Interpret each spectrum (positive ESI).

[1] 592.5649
strong (>30%): 262.2530 [C18H32N+]
medium (5-30%): 55.0545 [C4H7+] 56.0498 [C3H6N+] 67.0543 [C5H7+] 81.0699 [C6H9+] 82.0651 [C5H8N+] 93.0697 [C7H9+] 95.0854 [C7H11+] 96.0807 [C6H10N+] 250.2535 [C17H32N+] 264.2681 [C18H34N+] 280.2635 [C18H34NO+] 292.2998 [C20H38N+] 574.5557 [C38H72NO2+ (H2O lost)]
weak (<5%): 57.0702 69.0699 71.0855 79.0542 83.0855 104.1071 107.0853 592.5601 [C38H74NO3+ (precursor)]
ID: A weak lead: Cer 38:2;O2, C38H73NO3, [M+H]+. Estimated probability 0.64. Eluted at 260 s.

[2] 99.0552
strong (>30%): 56.0498 [C3H6N+ (HNCO lost)] 82.0651 99.0553 [C4H7N2O+ (precursor)]
medium (5-30%): 57.0450 [C2H5N2+ (C2H2O lost)] 58.0290 [C2H4NO+ (C2H3N lost)] 58.0654 72.0444 [C3H6NO+ (HCN lost)] 81.0448 [C4H5N2+ (H2O lost)]
weak (<5%): 54.0341 55.0545 59.0367 67.0417 68.0496 69.0447 70.0650 71.0604 [C3H7N2+ (CO lost)] 72.0807 80.0494 82.0287
ID: C4H7N2O+; most likely C4H6N2O as [M+H]+. No structure assigned. Estimated probability 0.87. Eluted at 260 s.

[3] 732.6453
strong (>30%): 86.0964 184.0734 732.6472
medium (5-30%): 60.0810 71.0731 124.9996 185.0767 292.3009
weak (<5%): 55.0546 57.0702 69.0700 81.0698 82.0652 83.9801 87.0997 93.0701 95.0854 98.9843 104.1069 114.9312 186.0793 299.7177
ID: Low-mass fragments fit 86.0964 C5H12N+, 60.0810 C3H10N+. Eluted at 262 s.

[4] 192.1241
strong (>30%): 110.0713 [C5H8N3+ (C4H6N2 lost)] 123.9643 146.9802 151.0977 [C7H11N4+ (C2H3N lost)] 192.1246 [C9H14N5+ (precursor)]
medium (5-30%): 56.0498 [C3H6N+] 64.9274 68.0495 [C4H6N+] 81.0447 [C4H5N2+] 83.0603 [C4H7N2+] 95.0602 [C5H7N2+ (C4H7N3 lost)] 105.9538 108.0558 [C5H6N3+ (C4H8N2 lost)] 109.0760 [C6H9N2+ (C3H5N3 lost)] 111.0791 112.0869 [C5H10N3+ (C4H4N2 lost)] 122.0713 [C6H8N3+ (C3H6N2 lost)] 124.0868 [C6H10N3+ (C3H4N2 lost)] 134.0712 [C7H8N3+ (C2H6N2 lost)] 149.0821 [C7H9N4+ (C2H5N lost)] 150.1027 [C8H12N3+ (CH2N2 lost)] 175.0977 [C9H11N4+ (NH3 lost)]
ID: Best ion formula, uncertain: C9H14N5+. Estimated probability 0.57. Eluted at 263 s.

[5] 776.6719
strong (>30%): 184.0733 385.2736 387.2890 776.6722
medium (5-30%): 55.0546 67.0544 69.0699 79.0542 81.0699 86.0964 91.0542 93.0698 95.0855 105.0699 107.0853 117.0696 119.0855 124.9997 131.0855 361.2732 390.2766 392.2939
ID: Low-mass fragments fit 131.0855 C10H11+, 119.0855 C9H11+, 117.0696 C9H9+, 107.0853 C8H11+, 105.0699 C8H9+, 95.0855 C7H11+, 93.0698 C7H9+, 91.0542 C7H7+, 86.0964 C5H12N+, 81.0699 C6H9+, 79.0542 C6H7+, 69.0699 C5H9+, 67.0544 C5H7+, 55.0546 C4H7+. Eluted at 263 s.

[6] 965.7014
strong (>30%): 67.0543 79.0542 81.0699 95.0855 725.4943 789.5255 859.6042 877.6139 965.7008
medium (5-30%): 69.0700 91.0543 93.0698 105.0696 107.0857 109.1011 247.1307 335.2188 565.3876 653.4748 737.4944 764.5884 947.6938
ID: Low-mass fragments fit 109.1011 C8H13+, 107.0857 C8H11+, 105.0696 C8H9+, 95.0855 C7H11+, 93.0698 C7H9+, 91.0543 C7H7+, 81.0699 C6H9+, 79.0542 C6H7+, 69.0700 C5H9+, 67.0543 C5H7+. Eluted at 264 s.

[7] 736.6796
strong (>30%): 60.0446 [C2H6NO+]
medium (5-30%): 55.0545 [C4H7+] 67.0543 [C5H7+] 69.0700 [C5H9+] 81.0699 [C6H9+] 95.0855 [C7H11+] 184.0732 [C9H12O4+•] 290.2842 [C20H36N+] 308.2945 [C20H38NO+] 326.3049 [C20H40NO2+]
weak (<5%): 57.0702 [C4H9+] 71.0855 72.0443 79.0543 83.0855 [C6H11+] 86.0963 91.0541 93.0698 97.1012 109.1011 124.9999 291.2682
ID: Probably Cer 46:2;O4, C46H89NO5, as [M+H]+. Estimated probability 0.87. Eluted at 265 s.

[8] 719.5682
strong (>30%): 86.0963 [C5H12N+] 184.0733 [C5H15NO4P+]
medium (5-30%): 60.0810 [C3H10N+] 124.9998 [C2H6O4P+]
weak (<5%): 60.0446 71.0730 98.9841 104.1069
ID: C39H80N2O7P+; most likely C39H79N2O7P as [M+H]+. No structure assigned. Estimated probability 0.87. Eluted at 267 s.

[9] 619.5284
strong (>30%): 55.0546 [C4H7+] 67.0543 [C5H7+] 69.0699 [C5H9+] 81.0699 [C6H9+] 83.0855 [C6H11+] 93.0699 [C7H9+] 95.0855 [C7H11+] 109.1010 [C8H13+] 619.5273 [C39H71O5+ (precursor)]
medium (5-30%): 57.0702 [C4H9+] 79.0541 [C6H7+] 91.0543 [C7H7+] 97.1009 [C7H13+] 105.0697 [C8H9+] 107.0854 [C8H11+] 119.0858 [C9H11+] 121.1011 [C9H13+] 133.1008 [C10H13+] 135.1169 [C10H15+] 527.4825 [C36H63O2+ (C3H8O3 lost)] 545.4933 [C36H65O3+ (C3H6O2 lost)] 601.5182 [C39H69O4+ (H2O lost)]
ID: C39H71O5+; most likely C39H70O5 as [M+H]+. No structure assigned. Estimated probability 0.82. Eluted at 267 s.

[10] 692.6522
strong (>30%): 60.0447 [C2H6NO+]
medium (5-30%): 55.0546 [C4H7+] 67.0544 [C5H7+] 69.0700 [C5H9+] 81.0699 [C6H9+] 95.0855 [C7H11+] 290.2841 [C20H36N+] 308.2947 [C20H38NO+] 326.3051 [C20H40NO2+]
weak (<5%): 57.0702 [C4H9+] 72.0445 79.0542 83.0855 93.0699 97.1012 107.0855 109.1013 121.1011 280.2651 291.2681 298.2742 674.6428
ID: Best ion formula, uncertain: C44H86NO4+. Estimated probability 0.53. Eluted at 268 s.

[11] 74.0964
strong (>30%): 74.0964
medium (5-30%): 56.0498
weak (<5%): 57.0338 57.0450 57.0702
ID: Best ion formula, uncertain: C4H12N+. May be an in-source fragment. Eluted at 269 s.

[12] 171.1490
strong (>30%): 72.0444 [C3H6NO+ (C6H13N lost)] 89.0709 [C3H9N2O+ (C6H10 lost)] 171.1491 [C9H19N2O+ (precursor)]
medium (5-30%): 55.0546 [C4H7+] 83.0855 [C6H11+ (C3H8N2O lost)] 84.0444 [C4H6NO+ (C5H13N lost)] 113.1072 [C6H13N2+ (C3H6O lost)] 130.0499 154.1338
weak (<5%): 59.0605 69.0699 70.0652 72.0807 85.0757 92.0495 93.0525 93.0573 94.0603 100.1120 107.0857 110.0710 111.0917 [C6H11N2+ (C3H8O lost)]
ID: C9H19N2O+; most likely C9H18N2O as [M+H]+. No structure assigned. Estimated probability 0.88. Eluted at 272 s.
Candidates for C9H18N2O [M+H]+, with the chance of each: 0.27 3-Cyclohexyl-1,1-dimethylurea, CN(C)C(=O)NC1CCCCC1 | 0.73 something else

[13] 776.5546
strong (>30%): 67.0543 [C5H7+] 91.0542 [C7H7+] 184.0734 [C5H15NO4P+] 385.2734 [C25H37O3+] 392.2918 [C20H43NO4P+]
medium (5-30%): 55.0546 [C4H7+] 69.0699 [C5H9+] 79.0543 [C6H7+] 81.0699 [C6H9+] 86.0963 [C5H12N+] 93.0698 [C7H9+] 95.0855 [C7H11+] 105.0699 [C8H9+] 107.0855 [C8H11+] 117.0698 [C9H9+] 119.0854 [C9H11+] 121.1010 [C9H13+] 124.9999 [C2H6O4P+] 131.0853 [C10H11+] 133.1010 [C10H13+] 294.3159 [C20H40N+] 387.2891 [C25H39O3+]
ID: Best ion formula, uncertain: C45H79NO7P+. Estimated probability 0.85. Eluted at 273 s.

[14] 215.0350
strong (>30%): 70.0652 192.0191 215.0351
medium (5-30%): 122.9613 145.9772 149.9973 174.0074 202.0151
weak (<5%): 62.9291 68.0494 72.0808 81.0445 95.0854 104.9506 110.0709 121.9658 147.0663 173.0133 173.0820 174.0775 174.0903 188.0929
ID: Probably not a sample metabolite as such: iron adduct ion, FeC6H13N3O2+. Estimated probability 0.89. Eluted at 274 s.

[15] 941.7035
strong (>30%): 67.0543 [C5H7+] 95.0855 [C7H11+] 701.4943 [C40H70NaO8+] 740.5897 [C45H81NaO6+•] 765.5259 835.6042 853.6141 [C50H86NaO9+ (C5H12O lost)]
medium (5-30%): 79.0542 [C6H7+] 81.0698 [C6H9+] 91.0542 [C7H7+] 93.0699 [C7H9+] 105.0700 [C8H9+] 109.1012 [C8H13+] 247.1299 [C13H20NaO3+] 335.2189 [C18H32NaO4+] 461.3591 [C27H50NaO4+] 541.3851 [C32H54NaO5+] 629.4742 [C37H66NaO6+] 683.4849 [C40H68NaO7+] 713.4949 [C41H70NaO8+] 923.6957 [C55H96NaO9+ (H2O lost)] 941.6993 [C55H98NaO10+ (precursor)]
ID: Best ion formula, uncertain: C55H98NaO10+. The call may need more than this one scan. Estimated probability 0.51. Eluted at 274 s.

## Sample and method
Source: Mus musculus
Mass spectrometer: Q Exactive
Preparation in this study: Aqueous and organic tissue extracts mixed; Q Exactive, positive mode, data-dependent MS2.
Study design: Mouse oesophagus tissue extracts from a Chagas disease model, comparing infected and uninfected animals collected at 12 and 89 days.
Extract: aqueous and organic extracts mixed
Method: Q Exactive, positive mode, ddMS2
Material: oesophagus tissue
Dataset: Mice GIMap Oesophagus Positive
